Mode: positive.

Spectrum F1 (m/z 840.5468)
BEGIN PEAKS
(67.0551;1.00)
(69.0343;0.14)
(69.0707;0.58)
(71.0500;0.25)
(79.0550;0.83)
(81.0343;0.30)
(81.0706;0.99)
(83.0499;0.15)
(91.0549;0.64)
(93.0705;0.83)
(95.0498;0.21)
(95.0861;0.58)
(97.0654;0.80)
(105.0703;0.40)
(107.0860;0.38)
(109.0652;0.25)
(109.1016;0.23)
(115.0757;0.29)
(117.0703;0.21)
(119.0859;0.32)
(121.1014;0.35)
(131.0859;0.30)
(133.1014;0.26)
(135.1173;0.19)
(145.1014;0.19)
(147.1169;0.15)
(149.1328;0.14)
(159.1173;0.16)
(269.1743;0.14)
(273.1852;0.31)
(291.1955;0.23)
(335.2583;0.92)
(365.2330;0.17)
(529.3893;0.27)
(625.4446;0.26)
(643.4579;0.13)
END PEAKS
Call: By mass alone: 159.1173 C12H15+, 149.1328 C11H17+, 147.1169 C11H15+, 145.1014 C11H13+, 135.1173 C10H15+, 133.1014 C10H13+, 131.0859 C10H11+, 121.1014 C9H13+, 119.0859 C9H11+, 117.0703 C9H9+, 115.0757 C6H11O2+, 109.1016 C8H13+, 109.0652 C7H9O+, 107.0860 C8H11+, 105.0703 C8H9+, 97.0654 C6H9O+, 95.0861 C7H11+, 95.0498 C6H7O+, 93.0705 C7H9+, 91.0549 C7H7+, 83.0499 C5H7O+, 81.0706 C6H9+, 81.0343 C5H5O+, 79.0550 C6H7+. Formula: undetermined. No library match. CE 27.5.

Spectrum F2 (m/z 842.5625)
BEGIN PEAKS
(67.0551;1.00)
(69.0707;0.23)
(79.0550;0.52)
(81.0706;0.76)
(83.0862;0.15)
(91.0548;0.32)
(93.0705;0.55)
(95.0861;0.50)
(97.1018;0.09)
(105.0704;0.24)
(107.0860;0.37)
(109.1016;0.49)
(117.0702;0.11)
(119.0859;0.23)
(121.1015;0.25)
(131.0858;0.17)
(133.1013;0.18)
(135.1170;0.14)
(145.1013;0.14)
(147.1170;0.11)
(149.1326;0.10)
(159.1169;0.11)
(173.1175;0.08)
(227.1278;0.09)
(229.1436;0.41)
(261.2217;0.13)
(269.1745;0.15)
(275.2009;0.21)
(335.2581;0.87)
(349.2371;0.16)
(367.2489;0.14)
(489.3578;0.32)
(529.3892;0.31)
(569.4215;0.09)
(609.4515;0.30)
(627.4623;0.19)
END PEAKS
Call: By mass alone: 173.1175 C9H17O3+, 159.1169 C12H15+, 149.1326 C11H17+, 147.1170 C11H15+, 145.1013 C11H13+, 135.1170 C10H15+, 133.1013 C10H13+, 131.0858 C10H11+, 121.1015 C9H13+, 119.0859 C9H11+, 117.0702 C9H9+, 109.1016 C8H13+, 107.0860 C8H11+, 105.0704 C8H9+, 97.1018 C7H13+, 95.0861 C7H11+, 93.0705 C7H9+, 91.0548 C7H7+, 83.0862 C6H11+, 81.0706 C6H9+, 79.0550 C6H7+. Formula: undetermined. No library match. CE 27.5.

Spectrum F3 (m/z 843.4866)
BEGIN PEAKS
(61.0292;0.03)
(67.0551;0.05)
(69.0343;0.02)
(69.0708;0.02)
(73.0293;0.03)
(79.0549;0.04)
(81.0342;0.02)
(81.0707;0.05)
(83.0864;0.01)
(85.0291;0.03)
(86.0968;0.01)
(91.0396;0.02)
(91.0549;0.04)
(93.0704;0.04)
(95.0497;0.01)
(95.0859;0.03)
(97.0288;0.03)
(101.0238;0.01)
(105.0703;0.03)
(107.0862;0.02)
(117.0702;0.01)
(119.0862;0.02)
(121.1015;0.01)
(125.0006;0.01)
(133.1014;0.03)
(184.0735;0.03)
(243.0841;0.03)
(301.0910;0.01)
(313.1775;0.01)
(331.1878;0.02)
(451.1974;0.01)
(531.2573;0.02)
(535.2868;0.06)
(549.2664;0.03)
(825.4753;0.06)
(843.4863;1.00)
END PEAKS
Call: By mass alone: 133.1014 C10H13+, 121.1015 C9H13+, 119.0862 C9H11+, 117.0702 C9H9+, 107.0862 C8H11+, 105.0703 C8H9+, 101.0238 C4H5O3+, 97.0288 C5H5O2+, 95.0859 C7H11+, 95.0497 C6H7O+, 93.0704 C7H9+, 91.0549 C7H7+, 91.0396 C3H7O3+, 86.0968 C5H12N+, 85.0291 C4H5O2+, 81.0342 C5H5O+, 79.0549 C6H7+. Formula: undetermined. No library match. CE 27.5.

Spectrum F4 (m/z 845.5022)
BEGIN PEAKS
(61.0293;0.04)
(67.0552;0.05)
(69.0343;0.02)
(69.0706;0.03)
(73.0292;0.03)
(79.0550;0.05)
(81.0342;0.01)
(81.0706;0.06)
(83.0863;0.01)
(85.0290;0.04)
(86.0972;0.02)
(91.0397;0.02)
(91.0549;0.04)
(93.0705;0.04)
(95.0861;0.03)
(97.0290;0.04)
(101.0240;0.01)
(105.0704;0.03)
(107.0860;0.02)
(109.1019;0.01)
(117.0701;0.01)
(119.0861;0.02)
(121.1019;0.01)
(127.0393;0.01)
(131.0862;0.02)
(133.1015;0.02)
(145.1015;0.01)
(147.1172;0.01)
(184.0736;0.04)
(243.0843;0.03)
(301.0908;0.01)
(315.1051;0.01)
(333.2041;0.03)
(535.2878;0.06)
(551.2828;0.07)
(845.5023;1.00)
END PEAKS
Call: By mass alone: 147.1172 C11H15+, 145.1015 C11H13+, 133.1015 C10H13+, 131.0862 C10H11+, 127.0393 C6H7O3+, 121.1019 C9H13+, 119.0861 C9H11+, 117.0701 C9H9+, 109.1019 C8H13+, 107.0860 C8H11+, 105.0704 C8H9+, 101.0240 C4H5O3+, 97.0290 C5H5O2+, 95.0861 C7H11+, 93.0705 C7H9+, 91.0549 C7H7+, 91.0397 C3H7O3+, 86.0972 C5H12N+, 85.0290 C4H5O2+, 83.0863 C6H11+, 81.0706 C6H9+, 81.0342 C5H5O+, 79.0550 C6H7+, 73.0292 C3H5O2+, 69.0706 C5H9+. Formula: undetermined. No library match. CE 27.5.

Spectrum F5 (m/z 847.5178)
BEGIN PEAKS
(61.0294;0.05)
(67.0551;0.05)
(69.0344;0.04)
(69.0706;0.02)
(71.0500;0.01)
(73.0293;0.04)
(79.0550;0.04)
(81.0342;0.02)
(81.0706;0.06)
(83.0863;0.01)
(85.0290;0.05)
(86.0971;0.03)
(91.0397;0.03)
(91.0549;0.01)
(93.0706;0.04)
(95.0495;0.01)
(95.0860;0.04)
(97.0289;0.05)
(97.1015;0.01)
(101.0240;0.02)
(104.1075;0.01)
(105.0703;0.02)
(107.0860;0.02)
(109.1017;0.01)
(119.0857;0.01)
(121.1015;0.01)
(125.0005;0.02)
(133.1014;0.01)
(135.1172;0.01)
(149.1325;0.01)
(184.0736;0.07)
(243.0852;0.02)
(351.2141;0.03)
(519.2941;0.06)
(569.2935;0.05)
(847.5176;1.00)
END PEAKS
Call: By mass alone: 149.1325 C11H17+, 135.1172 C10H15+, 133.1014 C10H13+, 121.1015 C9H13+, 119.0857 C9H11+, 109.1017 C8H13+, 107.0860 C8H11+, 105.0703 C8H9+, 104.1075 C5H14NO+, 101.0240 C4H5O3+, 97.1015 C7H13+, 97.0289 C5H5O2+, 95.0860 C7H11+, 95.0495 C6H7O+, 93.0706 C7H9+, 91.0549 C7H7+, 91.0397 C3H7O3+, 86.0971 C5H12N+, 85.0290 C4H5O2+, 83.0863 C6H11+, 81.0706 C6H9+, 81.0342 C5H5O+, 79.0550 C6H7+, 69.0706 C5H9+. Formula: undetermined. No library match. CE 27.5.

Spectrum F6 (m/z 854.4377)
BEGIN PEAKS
(61.0293;0.07) = C2H5O2+
(67.0551;0.19) = C5H7+
(69.0343;0.05) = C4H5O+
(69.0707;0.05) = C5H9+
(79.0549;0.22) = C6H7+
(81.0342;0.69) = C5H5O+
(81.0706;0.25) = C6H9+
(83.0498;0.14) = C5H7O+
(83.0862;0.25) = C6H11+
(85.0291;0.30) = C4H5O2+
(91.0548;0.29) = C7H7+
(93.0704;0.16) = C7H9+
(95.0497;0.26) = C6H7O+
(95.0861;0.09) = C7H11+
(97.0289;0.08) = C5H5O2+
(105.0703;0.21) = C8H9+
(107.0496;0.07) = C7H7O+
(107.0860;0.08) = C8H11+
(109.0651;0.05) = C7H9O+
(111.0808;0.11) = C7H11O+
(119.0858;0.19) = C9H11+
(121.1014;0.09) = C9H13+
(129.0701;0.12) = C10H9+
(131.0857;0.12) = C10H11+
(133.1013;0.12) = C10H13+
(147.1169;0.17) = C11H15+
(149.0961;0.07) = C10H13O+
(157.1013;0.15) = C12H13+
(175.1119;0.18) = C12H15O+
(193.1225;0.50) = C12H17O2+
(211.1329;0.81) = C12H19O3+
(267.1591;0.44) = C15H23O4+
(285.1696;0.83)
(459.2744;0.39) = C27H39O6+
(477.2847;0.39)
(495.2954;1.00) = C27H43O8+
END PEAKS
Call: Tentative composition C39H68NO19+. Confidence 0.63. CE 27.5.

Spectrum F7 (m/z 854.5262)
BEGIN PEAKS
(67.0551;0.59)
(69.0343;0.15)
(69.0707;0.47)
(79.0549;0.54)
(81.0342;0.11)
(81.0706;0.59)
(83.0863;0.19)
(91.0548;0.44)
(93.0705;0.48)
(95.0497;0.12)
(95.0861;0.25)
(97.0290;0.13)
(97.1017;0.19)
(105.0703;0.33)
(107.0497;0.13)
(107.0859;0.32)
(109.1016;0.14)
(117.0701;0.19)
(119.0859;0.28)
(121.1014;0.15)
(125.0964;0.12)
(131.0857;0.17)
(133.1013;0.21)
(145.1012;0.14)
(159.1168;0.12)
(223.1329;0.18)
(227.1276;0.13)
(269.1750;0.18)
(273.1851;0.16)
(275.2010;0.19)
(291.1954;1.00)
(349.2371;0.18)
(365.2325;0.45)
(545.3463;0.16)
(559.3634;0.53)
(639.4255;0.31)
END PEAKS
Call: By mass alone: 145.1012 C11H13+, 133.1013 C10H13+, 131.0857 C10H11+, 125.0964 C8H13O+, 121.1014 C9H13+, 119.0859 C9H11+, 117.0701 C9H9+, 109.1016 C8H13+, 107.0859 C8H11+, 107.0497 C7H7O+, 105.0703 C8H9+, 97.1017 C7H13+, 97.0290 C5H5O2+, 95.0861 C7H11+, 95.0497 C6H7O+, 93.0705 C7H9+, 91.0548 C7H7+, 83.0863 C6H11+, 81.0706 C6H9+, 81.0342 C5H5O+, 79.0549 C6H7+. Formula: undetermined. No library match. CE 27.5.

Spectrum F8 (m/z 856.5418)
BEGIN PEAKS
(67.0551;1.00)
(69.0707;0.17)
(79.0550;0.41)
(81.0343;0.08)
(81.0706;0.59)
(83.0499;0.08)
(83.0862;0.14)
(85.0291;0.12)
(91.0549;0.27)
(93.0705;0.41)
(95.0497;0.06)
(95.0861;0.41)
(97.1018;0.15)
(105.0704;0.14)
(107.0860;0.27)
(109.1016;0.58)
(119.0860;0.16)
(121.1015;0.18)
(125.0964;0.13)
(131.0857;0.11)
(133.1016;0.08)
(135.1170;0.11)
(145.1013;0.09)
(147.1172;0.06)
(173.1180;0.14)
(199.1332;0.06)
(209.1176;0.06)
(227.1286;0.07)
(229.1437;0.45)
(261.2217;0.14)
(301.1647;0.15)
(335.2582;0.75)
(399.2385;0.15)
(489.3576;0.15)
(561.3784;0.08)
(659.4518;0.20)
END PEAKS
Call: By mass alone: 173.1180 C9H17O3+, 147.1172 C11H15+, 145.1013 C11H13+, 135.1170 C10H15+, 133.1016 C10H13+, 131.0857 C10H11+, 125.0964 C8H13O+, 121.1015 C9H13+, 119.0860 C9H11+, 109.1016 C8H13+, 107.0860 C8H11+, 105.0704 C8H9+, 97.1018 C7H13+, 95.0861 C7H11+, 95.0497 C6H7O+, 93.0705 C7H9+, 91.0549 C7H7+, 85.0291 C4H5O2+, 83.0862 C6H11+, 83.0499 C5H7O+, 81.0706 C6H9+, 81.0343 C5H5O+, 79.0550 C6H7+. Formula: undetermined. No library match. CE 27.5.

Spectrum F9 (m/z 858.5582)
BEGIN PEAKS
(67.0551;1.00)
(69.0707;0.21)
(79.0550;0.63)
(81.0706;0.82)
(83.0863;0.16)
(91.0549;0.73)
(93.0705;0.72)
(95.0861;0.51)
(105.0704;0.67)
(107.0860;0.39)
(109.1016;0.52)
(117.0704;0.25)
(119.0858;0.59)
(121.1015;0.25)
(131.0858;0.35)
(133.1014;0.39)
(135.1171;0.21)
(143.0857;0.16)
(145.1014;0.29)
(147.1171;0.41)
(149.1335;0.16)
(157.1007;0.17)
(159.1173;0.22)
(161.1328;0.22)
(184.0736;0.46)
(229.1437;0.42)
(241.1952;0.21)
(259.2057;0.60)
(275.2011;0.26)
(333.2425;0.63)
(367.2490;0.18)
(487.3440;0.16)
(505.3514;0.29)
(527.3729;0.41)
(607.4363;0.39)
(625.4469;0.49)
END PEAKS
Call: By mass alone: 161.1328 C12H17+, 159.1173 C12H15+, 149.1335 C11H17+, 147.1171 C11H15+, 145.1014 C11H13+, 143.0857 C11H11+, 135.1171 C10H15+, 133.1014 C10H13+, 131.0858 C10H11+, 121.1015 C9H13+, 119.0858 C9H11+, 117.0704 C9H9+, 109.1016 C8H13+, 107.0860 C8H11+, 105.0704 C8H9+, 95.0861 C7H11+, 93.0705 C7H9+, 91.0549 C7H7+, 83.0863 C6H11+, 81.0706 C6H9+, 79.0550 C6H7+. Formula: undetermined. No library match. CE 27.5.

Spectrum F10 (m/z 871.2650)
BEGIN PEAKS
(69.0343;0.06) = C4H5O+
(85.0291;0.04) = C4H5O2+
(89.0392;0.06) = C7H5+
(97.0293;0.02)
(117.0338;0.18) = C8H5O+
(127.0392;0.07) = C6H7O3+
(145.0285;0.46) = C9H5O2+
(145.0496;0.02)
(149.0600;0.06) = C9H9O2+
(177.0548;1.00) = C10H9O3+
(321.0975;0.03)
(325.1081;0.02)
(353.1028;0.03)
END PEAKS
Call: Tentative composition C42H47O20+. Confidence 0.81. CE 27.5.

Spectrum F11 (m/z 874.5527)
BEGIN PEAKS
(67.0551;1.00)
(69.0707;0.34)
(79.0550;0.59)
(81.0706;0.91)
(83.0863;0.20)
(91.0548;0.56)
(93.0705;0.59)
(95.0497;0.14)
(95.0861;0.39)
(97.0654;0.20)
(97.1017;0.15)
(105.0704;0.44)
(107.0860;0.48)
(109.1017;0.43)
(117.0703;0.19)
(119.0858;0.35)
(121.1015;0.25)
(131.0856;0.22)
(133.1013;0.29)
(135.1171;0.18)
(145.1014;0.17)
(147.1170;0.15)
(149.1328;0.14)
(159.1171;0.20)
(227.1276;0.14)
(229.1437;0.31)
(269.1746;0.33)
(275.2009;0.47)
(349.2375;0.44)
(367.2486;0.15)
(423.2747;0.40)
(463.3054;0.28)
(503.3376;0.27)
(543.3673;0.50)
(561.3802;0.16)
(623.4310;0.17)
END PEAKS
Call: By mass alone: 159.1171 C12H15+, 149.1328 C11H17+, 147.1170 C11H15+, 145.1014 C11H13+, 135.1171 C10H15+, 133.1013 C10H13+, 131.0856 C10H11+, 121.1015 C9H13+, 119.0858 C9H11+, 117.0703 C9H9+, 109.1017 C8H13+, 107.0860 C8H11+, 105.0704 C8H9+, 97.1017 C7H13+, 97.0654 C6H9O+, 95.0861 C7H11+, 95.0497 C6H7O+, 93.0705 C7H9+, 91.0548 C7H7+, 83.0863 C6H11+, 81.0706 C6H9+, 79.0550 C6H7+. Formula: undetermined. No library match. CE 27.5.

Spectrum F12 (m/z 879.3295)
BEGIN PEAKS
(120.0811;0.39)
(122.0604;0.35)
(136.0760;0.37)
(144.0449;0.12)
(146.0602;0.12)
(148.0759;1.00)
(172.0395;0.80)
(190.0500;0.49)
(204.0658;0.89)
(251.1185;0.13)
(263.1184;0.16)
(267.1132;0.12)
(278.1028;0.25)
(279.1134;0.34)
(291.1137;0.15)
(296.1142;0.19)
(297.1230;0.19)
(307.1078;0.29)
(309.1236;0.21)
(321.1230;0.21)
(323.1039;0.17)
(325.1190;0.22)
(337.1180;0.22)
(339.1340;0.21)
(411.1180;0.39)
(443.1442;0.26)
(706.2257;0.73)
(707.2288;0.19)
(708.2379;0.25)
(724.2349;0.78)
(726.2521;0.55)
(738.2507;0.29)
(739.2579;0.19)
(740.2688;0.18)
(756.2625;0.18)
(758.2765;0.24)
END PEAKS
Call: By mass alone: 148.0759 C9H10NO+, 146.0602 C9H8NO+, 136.0760 C8H10NO+, 122.0604 C7H8NO+, 120.0811 C8H10N+. Formula: undetermined. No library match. CE 27.5.

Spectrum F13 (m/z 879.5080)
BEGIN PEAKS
(61.0294;0.04) = C2H5O2+
(67.0551;0.06) = C5H7+
(69.0345;0.03) = C4H5O+
(69.0708;0.03) = C5H9+
(71.0500;0.01) = C4H7O+
(73.0293;0.02) = C3H5O2+
(79.0551;0.03) = C6H7+
(81.0343;0.02) = C5H5O+
(81.0706;0.05) = C6H9+
(83.0501;0.01) = C5H7O+
(85.0291;0.05) = C4H5O2+
(91.0398;0.02) = C3H7O3+
(91.0549;0.03) = C7H7+
(93.0705;0.03) = C7H9+
(95.0864;0.02) = C7H11+
(97.0290;0.03) = C5H5O2+
(97.1019;0.01) = C7H13+
(99.0449;0.01) = C5H7O2+
(101.0240;0.01) = C4H5O3+
(105.0706;0.02) = C8H9+
(107.0860;0.03) = C8H11+
(109.0291;0.01) = C6H5O2+
(109.1017;0.02) = C8H13+
(117.0705;0.01) = C9H9+
(119.0861;0.02) = C9H11+
(121.1016;0.01) = C9H13+
(127.0397;0.01) = C6H7O3+
(131.0863;0.01) = C10H11+
(133.1017;0.01) = C10H13+
(243.0836;0.02)
(333.2020;0.02)
(351.2150;0.02) = C18H32NaO5+
(453.2121;0.01)
(551.2830;0.06) = C27H44NaO10+
(569.2933;0.10)
(879.5081;1.00) = C45H76NaO15+ (precursor)
END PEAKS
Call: Ion C45H76NaO15+, likely [M+Na]+ of C45H76O15; structure open. Confidence 0.72. CE 27.5.

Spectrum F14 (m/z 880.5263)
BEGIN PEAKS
(61.0293;0.03)
(67.0550;0.13) = C5H7+
(69.0707;0.08) = C5H9+
(71.0863;0.16) = C5H11+
(79.0549;0.12) = C6H7+
(81.0706;0.17) = C6H9+
(83.0862;0.10) = C6H11+
(85.0291;0.03)
(85.1018;0.10) = C6H13+
(91.0548;0.04)
(93.0704;0.20) = C7H9+
(95.0497;0.03)
(95.0861;0.34) = C7H11+
(97.0289;0.05) = C5H5O2+
(97.0653;0.02)
(97.1017;0.04)
(99.0446;0.03)
(105.0702;0.04)
(107.0497;0.05) = C7H7O+
(107.0860;0.17) = C8H11+
(109.1015;0.07) = C8H13+
(117.0701;0.05) = C9H9+
(119.0858;0.06) = C9H11+
(121.0651;0.04)
(121.1014;0.10) = C9H13+
(123.1171;0.02)
(125.0599;0.02)
(135.1169;0.38) = C10H15+
(145.1012;0.20) = C11H13+
(163.1118;0.52) = C11H15O+
(181.1223;0.09) = C11H17O2+
(227.1278;0.57) = C12H19O4+
(257.2477;0.02)
(283.1539;0.85)
(313.2736;0.87)
(521.3839;1.00) = C31H53O6+
END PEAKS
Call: Ion C43H78NO17+, likely [M+NH4]+ of C43H74O17; structure open. Confidence 0.76. CE 27.5.

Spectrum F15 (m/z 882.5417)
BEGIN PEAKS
(67.0551;0.08) = C5H7+
(69.0707;0.04) = C5H9+
(71.0863;0.10) = C5H11+
(79.0550;0.06) = C6H7+
(81.0342;0.22) = C5H5O+
(81.0706;0.11) = C6H9+
(83.0499;0.04) = C5H7O+
(83.0862;0.12) = C6H11+
(85.0291;0.11) = C4H5O2+
(85.1019;0.06) = C6H13+
(91.0397;0.03)
(91.0549;0.07) = C7H7+
(93.0705;0.04) = C7H9+
(95.0497;0.08) = C6H7O+
(95.0861;0.11) = C7H11+
(97.0290;0.03)
(97.1018;0.03)
(105.0704;0.05) = C8H9+
(109.1016;0.05) = C8H13+
(111.0809;0.04) = C7H11O+
(119.0859;0.05) = C9H11+
(121.1017;0.03)
(129.0702;0.03)
(131.0856;0.03)
(147.1169;0.06) = C11H15+
(157.1013;0.05) = C12H13+
(175.1119;0.06) = C12H15O+
(193.1225;0.19) = C12H17O2+
(211.1330;0.23) = C12H19O3+
(267.1593;0.07) = C15H23O4+
(283.1542;0.03)
(285.1698;0.24) = C15H25O5+
(313.2737;0.34)
(314.2778;0.03)
(505.3893;0.07) = C31H53O5+
(523.3994;1.00)
END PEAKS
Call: Ion C43H80NO17+, likely [M+NH4]+ of C43H76O17; structure open. Confidence 0.81. CE 27.5.

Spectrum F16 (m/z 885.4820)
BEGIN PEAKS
(67.0552;0.01) = C5H7+
(69.0343;0.02) = C4H5O+
(70.0987;0.01)
(71.0863;0.01) = C5H11+
(73.0293;0.02) = C3H5O2+
(79.0551;0.01) = C6H7+
(81.0341;0.02) = C5H5O+
(81.0707;0.02) = C6H9+
(83.0862;0.01) = C6H11+
(85.0290;0.04) = C4H5O2+
(85.1019;0.01) = C6H13+
(91.0396;0.02) = C3H7O3+
(93.0706;0.01) = C7H9+
(95.0861;0.02) = C7H11+
(97.0290;0.05) = C5H5O2+
(99.0447;0.01) = C5H7O2+
(101.0241;0.01) = C4H5O3+
(107.0862;0.01) = C8H11+
(109.1016;0.01) = C8H13+
(127.0395;0.01) = C6H7O3+
(135.1172;0.02) = C10H15+
(145.1017;0.01) = C11H13+
(163.1118;0.03) = C11H15O+
(227.1277;0.03) = C12H19O4+
(243.0847;0.02) = C9H16NaO6+
(249.1100;0.05) = C12H18NaO4+
(305.1356;0.02)
(313.2755;0.01) = C19H37O3+
(347.0950;0.02) = C12H20NaO10+
(405.1368;0.05) = C15H26NaO11+
(467.1892;0.11) = C21H32NaO10+
(497.3092;0.06) = C25H46NaO8+
(629.2413;0.09)
(659.3613;0.06)
(723.4293;0.04) = C37H64NaO12+
(885.4816;1.00) = C43H74NaO17+ (precursor)
END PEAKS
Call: Ion C43H74NaO17+, likely [M+Na]+ of C43H74O17; structure open. Confidence 0.81. CE 27.5.

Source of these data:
Organism listed for the study: Canna indica
Acquired on: Q Exactive
Study: Reference metabolome of Canna indica, several tissues, redundant spectra removed
